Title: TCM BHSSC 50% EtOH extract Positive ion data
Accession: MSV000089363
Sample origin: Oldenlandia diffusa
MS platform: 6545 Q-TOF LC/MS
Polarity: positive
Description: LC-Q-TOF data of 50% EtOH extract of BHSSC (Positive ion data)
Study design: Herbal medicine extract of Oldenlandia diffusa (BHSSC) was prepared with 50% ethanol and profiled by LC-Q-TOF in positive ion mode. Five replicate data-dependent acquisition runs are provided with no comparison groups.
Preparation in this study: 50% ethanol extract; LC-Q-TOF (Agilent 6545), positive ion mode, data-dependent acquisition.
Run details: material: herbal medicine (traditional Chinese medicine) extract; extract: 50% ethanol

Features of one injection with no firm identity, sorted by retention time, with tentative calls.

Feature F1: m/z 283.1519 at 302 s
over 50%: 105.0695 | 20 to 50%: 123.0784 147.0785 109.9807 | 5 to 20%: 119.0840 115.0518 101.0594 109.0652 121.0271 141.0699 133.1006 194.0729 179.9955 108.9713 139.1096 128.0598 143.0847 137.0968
[M+H]+ of C15H22O5; best candidate, uncertain: artemisinin, CC1CCC2C(C)C(=O)OC3OC4(C)CCC1C32OO4.
Possible structures for C15H22O5 [M+H]+ (probability): artemisinin, CC1CCC2C(C)C(=O)OC3OC4(C)CCC1C32OO4: 0.56 | none of these: 0.44
Peaks: 147.0785: C10H11O+ | 143.0847: C11H11+ | 141.0699: C11H9+ | 137.0968: C9H13O+ | 121.0271: C7H5O2+ | 119.0840: C9H11+ | 109.0652: C7H9O+ | 105.0695: C8H9+ | 101.0594: C5H9O2+

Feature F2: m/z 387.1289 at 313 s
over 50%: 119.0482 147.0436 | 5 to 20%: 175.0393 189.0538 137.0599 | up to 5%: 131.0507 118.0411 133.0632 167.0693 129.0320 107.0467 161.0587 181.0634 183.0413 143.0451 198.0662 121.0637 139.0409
[M+H-H2O]+ of C17H24O11; a weak lead is gardenoside, COC(=O)C1=COC(OC2OC(CO)C(O)C(O)C2O)C2C1C=CC2(O)CO or something close to it. Class: Prenol lipids.
Possible structures for C17H24O11 [M+H-H2O]+ (probability): gardenoside, COC(=O)C1=COC(OC2OC(CO)C(O)C(O)C2O)C2C1C=CC2(O)CO: 0.10 | Theviridoside, COC(=O)C1=COC(OC2OC(CO)C(O)C(O)C2O)C2C(CO)=CCC12O: 0.04 | none of these: 0.86
Peaks: 189.0538: C11H9O3+ | 175.0393: C10H7O3+ | 147.0436: C9H7O2+ | 137.0599: C8H9O2+ | 119.0482: C8H7O+

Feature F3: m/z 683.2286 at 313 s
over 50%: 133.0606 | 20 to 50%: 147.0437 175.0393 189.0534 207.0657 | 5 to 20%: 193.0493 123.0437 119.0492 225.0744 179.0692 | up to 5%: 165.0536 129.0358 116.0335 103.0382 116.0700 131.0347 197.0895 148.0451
Formula candidates: C30H39N2O16+ 0.19.

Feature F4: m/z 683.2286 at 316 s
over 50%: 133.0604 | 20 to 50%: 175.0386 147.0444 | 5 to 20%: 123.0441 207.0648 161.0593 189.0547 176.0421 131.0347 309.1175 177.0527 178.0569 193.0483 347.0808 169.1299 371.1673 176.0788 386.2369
Formula candidates: C30H39N2O16+ 0.17.

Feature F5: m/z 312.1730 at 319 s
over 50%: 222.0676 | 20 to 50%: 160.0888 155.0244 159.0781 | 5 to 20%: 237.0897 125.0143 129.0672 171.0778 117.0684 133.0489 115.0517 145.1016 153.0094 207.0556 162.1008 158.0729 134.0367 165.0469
Fragments with one fitting formula: 145.1016 C11H13+.

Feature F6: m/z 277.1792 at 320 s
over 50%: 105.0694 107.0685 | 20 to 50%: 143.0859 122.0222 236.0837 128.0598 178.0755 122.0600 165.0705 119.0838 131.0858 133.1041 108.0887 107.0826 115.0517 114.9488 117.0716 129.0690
Best ion formula, uncertain: C17H25O3+. Some main peaks are unassigned, so the spectrum may be mixed.

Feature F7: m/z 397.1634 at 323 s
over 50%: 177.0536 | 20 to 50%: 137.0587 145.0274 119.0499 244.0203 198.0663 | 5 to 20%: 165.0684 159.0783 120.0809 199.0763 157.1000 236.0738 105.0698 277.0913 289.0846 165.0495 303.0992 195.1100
Fragments with one fitting formula: 120.0809 C8H10N+, 105.0698 C8H9+.

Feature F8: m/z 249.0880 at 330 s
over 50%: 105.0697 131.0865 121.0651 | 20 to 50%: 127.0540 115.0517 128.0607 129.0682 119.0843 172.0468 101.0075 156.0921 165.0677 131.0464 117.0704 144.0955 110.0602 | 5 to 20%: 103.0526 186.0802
Fragments with one fitting formula: 127.0540 C10H7+, 117.0704 C9H9+, 105.0697 C8H9+. Formula candidates: C12H13N2O4+ 0.19.

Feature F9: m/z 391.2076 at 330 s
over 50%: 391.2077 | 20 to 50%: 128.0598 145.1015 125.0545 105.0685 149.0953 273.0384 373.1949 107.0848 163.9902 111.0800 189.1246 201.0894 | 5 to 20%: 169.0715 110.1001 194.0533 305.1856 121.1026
Precursor loses H2O to 373.1949. Fragments with one fitting formula: 145.1015 C11H13+.

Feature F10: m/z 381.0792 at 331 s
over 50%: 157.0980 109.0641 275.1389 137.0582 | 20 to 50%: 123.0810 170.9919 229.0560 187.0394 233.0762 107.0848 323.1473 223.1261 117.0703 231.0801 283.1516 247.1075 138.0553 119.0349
Best ion formula, uncertain: C12H22KO11+. This ion alone may not settle the call.
Peaks: 233.0762: C8H18KO5+ | 229.0560: C6H13O9+ | 187.0394: C11H7O3+ | 137.0582: C8H9O2+ | 123.0810: C8H11O+ | 119.0349: C4H7O4+ | 117.0703: C9H9+ | 109.0641: C7H9O+ | 107.0848: C8H11+

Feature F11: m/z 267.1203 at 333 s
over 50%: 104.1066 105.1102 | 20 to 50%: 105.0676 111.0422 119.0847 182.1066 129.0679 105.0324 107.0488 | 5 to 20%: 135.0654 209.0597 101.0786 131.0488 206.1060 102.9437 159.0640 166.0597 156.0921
Precursor loses C6H10O5 to 105.0676. Fragments with one fitting formula: 104.1066 C5H14NO+.

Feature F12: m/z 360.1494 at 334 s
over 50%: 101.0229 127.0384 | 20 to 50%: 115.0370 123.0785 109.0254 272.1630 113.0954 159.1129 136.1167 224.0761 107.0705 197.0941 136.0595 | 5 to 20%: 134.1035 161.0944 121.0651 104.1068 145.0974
Best ion formula, uncertain: C12H26NO11+.
Peaks: 224.0761: C7H14NO7+ | 161.0944: C11H13O+ | 136.0595: C4H10NO4+ | 127.0384: C6H7O3+ | 121.0651: C8H9O+ | 113.0954: C7H13O+ | 107.0705: C4H11O3+ | 104.1068: C5H14NO+ | 101.0229: C4H5O3+

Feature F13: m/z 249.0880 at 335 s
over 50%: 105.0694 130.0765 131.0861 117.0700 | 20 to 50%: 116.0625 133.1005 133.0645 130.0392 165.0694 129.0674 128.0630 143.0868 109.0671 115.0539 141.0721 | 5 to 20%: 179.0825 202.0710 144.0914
Best ion formula, uncertain: C12H18KO3+. This ion alone may not settle the call.
Peaks: 179.0825: C9H16KO+ (loss of C3H2O2) | 133.0645: C9H9O+ | 131.0861: C10H11+ | 117.0700: C9H9+ | 115.0539: C9H7+ | 105.0694: C8H9+

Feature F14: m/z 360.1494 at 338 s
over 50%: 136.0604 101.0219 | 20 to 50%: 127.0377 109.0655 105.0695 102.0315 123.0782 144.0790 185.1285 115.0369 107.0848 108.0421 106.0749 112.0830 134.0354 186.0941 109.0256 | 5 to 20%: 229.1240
Best ion formula, uncertain: C12H26NO11+. A better scan would help confirm this.
Peaks: 144.0790: C10H10N+ | 136.0604: C4H10NO4+ | 127.0377: C6H7O3+ | 109.0655: C7H9O+ | 107.0848: C8H11+ | 105.0695: C8H9+ | 101.0219: C4H5O3+

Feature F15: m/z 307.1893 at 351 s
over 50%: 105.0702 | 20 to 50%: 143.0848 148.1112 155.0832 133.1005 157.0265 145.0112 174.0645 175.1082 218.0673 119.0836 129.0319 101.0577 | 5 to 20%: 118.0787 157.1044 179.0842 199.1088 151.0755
Fragments with one fitting formula: 143.0848 C11H11+, 105.0702 C8H9+.

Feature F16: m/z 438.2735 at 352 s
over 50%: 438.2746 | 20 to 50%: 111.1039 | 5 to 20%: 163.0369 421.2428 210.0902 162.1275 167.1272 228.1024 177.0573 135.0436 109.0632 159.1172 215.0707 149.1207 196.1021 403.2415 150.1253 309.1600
Fragments with one fitting formula: 162.1275 C11H16N+, 159.1172 C12H15+.

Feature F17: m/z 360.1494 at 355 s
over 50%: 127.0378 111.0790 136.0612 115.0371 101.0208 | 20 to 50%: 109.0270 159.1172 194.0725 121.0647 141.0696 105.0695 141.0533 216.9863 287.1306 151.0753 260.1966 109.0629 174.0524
Fragments with one fitting formula: 159.1172 C12H15+, 141.0696 C11H9+, 105.0695 C8H9+.

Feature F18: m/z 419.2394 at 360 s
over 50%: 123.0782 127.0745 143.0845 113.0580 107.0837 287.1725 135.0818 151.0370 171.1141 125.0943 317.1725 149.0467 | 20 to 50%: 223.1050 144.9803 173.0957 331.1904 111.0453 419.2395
Not annotated.

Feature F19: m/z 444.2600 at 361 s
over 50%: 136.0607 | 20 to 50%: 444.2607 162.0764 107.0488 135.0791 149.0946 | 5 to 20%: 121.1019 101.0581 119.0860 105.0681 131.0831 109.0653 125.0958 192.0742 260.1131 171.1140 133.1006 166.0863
Fragments with one fitting formula: 119.0860 C9H11+, 109.0653 C7H9O+. Formula candidates: C22H38NO8+ 0.42.

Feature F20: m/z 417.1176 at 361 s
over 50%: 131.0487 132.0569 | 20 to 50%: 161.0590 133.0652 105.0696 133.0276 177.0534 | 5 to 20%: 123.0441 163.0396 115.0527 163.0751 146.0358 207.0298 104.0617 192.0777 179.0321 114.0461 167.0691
[M+H]+ of C21H20O9; a weak lead is Cleomiscosin C, COc1cc(C2Oc3c(OC)cc4ccc(=O)oc4c3OC2CO)cc(OC)c1O or something close to it.
Possible structures for C21H20O9 [M+H]+ (probability): Cleomiscosin C, COc1cc(C2Oc3c(OC)cc4ccc(=O)oc4c3OC2CO)cc(OC)c1O: 0.22 | Clemiscosin D, COc1cc(C2Oc3c(c(OC)cc4ccc(=O)oc34)OC2CO)cc(OC)c1O: 0.09 | none of these: 0.69
Peaks: 207.0298: C10H7O5+ | 179.0321: C9H7O4+ | 177.0534: C10H9O3+ | 167.0691: C9H11O3+ | 163.0751: C10H11O2+ | 163.0396: C9H7O3+ | 161.0590: C10H9O2+ | 133.0652: C9H9O+ | 133.0276: C8H5O2+ | 131.0487: C9H7O+ | 123.0441: C7H7O2+ | 115.0527: C9H7+ | 105.0696: C8H9+

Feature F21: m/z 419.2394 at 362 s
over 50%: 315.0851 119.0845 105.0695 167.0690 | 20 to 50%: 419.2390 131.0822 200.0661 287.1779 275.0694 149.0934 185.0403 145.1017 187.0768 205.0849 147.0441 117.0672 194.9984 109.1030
Fragments with one fitting formula: 145.1017 C11H13+, 105.0695 C8H9+.

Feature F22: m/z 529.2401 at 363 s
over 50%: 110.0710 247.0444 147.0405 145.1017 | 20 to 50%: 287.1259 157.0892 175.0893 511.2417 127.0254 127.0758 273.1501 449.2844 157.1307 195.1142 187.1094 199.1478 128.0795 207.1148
Precursor loses SO3 to 449.2844. Fragments with one fitting formula: 145.1017 C11H13+, 127.0758 C7H11O2+.

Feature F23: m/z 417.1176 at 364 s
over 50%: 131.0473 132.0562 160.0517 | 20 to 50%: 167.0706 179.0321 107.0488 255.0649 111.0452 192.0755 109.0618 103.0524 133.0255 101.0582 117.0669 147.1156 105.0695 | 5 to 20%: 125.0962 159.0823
Likely formula C21H20O9 ([M+H]+, ion C21H21O9+).
Possible structures for C21H20O9 [M+H]+ (probability): Cleomiscosin C, COc1cc(C2Oc3c(OC)cc4ccc(=O)oc4c3OC2CO)cc(OC)c1O: 0.37 | Aleuritin, COc1cc(C2Oc3c(OC)cc4oc(=O)ccc4c3OC2CO)cc(OC)c1O: 0.13 | COc1cc2ccc(=O)oc2c2c1OC(CO)C(c1ccc(O)c(OC)c1OC)O2: 0.03 | none of these: 0.47
Peaks: 255.0649: C15H11O4+ | 179.0321: C9H7O4+ | 167.0706: C9H11O3+ | 147.1156: C11H15+ | 131.0473: C9H7O+ | 125.0962: C8H13O+ | 107.0488: C7H7O+ | 105.0695: C8H9+ | 103.0524: C8H7+ | 101.0582: C5H9O2+

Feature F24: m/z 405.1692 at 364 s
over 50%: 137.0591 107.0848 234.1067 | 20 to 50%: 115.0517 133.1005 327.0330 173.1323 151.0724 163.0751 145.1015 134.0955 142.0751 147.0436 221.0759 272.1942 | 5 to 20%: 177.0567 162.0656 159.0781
[M+H]+ of C25H24O5, probably COc1cc(C=CC=C2CCC(=CC=Cc3ccc(O)c(OC)c3)C2=O)ccc1O.
Possible structures for C25H24O5 [M+H]+ (probability): COc1cc(C=CC=C2CCC(=CC=Cc3ccc(O)c(OC)c3)C2=O)ccc1O: 0.71 | none of these: 0.29
Peaks: 173.1323: C13H17+ | 163.0751: C10H11O2+ | 147.0436: C9H7O2+ | 145.1015: C11H13+ | 137.0591: C8H9O2+ | 107.0848: C8H11+

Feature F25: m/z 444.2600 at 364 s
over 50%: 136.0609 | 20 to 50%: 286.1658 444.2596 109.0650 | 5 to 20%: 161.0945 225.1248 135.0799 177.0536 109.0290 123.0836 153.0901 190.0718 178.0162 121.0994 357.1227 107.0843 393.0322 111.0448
Fragments with one fitting formula: 111.0448 C6H7O2+, 109.0290 C6H5O2+. Formula candidates: C22H38NO8+ 0.30.
